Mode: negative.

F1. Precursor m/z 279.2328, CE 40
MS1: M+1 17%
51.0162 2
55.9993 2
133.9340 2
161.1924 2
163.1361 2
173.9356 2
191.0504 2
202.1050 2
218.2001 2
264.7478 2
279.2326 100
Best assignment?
Ion formula probably C18H31O2-. RT 285 s.

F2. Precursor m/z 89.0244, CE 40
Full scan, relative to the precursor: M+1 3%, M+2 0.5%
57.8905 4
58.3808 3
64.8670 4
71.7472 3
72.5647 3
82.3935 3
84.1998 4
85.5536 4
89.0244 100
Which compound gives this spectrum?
Ion formula probably C3H5O3-. This scan alone may not settle the call. RT 283 s.

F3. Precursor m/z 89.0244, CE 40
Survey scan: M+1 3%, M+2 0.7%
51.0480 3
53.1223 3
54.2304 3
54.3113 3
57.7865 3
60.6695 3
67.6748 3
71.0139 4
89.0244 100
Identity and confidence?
Ion formula probably C3H5O3-. RT 286 s.

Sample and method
Sample origin: Mus musculus
Mass spectrometer: Thermo Q Exactive HF hybrid Orbitrap
Study design: Metabolomics of mouse brown adipose tissue after two days of cold exposure compared with room-temperature controls. The design asks how acute cold changes the brown fat metabolome in wild-type mice.
Sample: genotype: wild type; material: brown adipose tissue; treatment: cold exposure 4 C; time: 2 days; method: negative mode, BEH C18
Study: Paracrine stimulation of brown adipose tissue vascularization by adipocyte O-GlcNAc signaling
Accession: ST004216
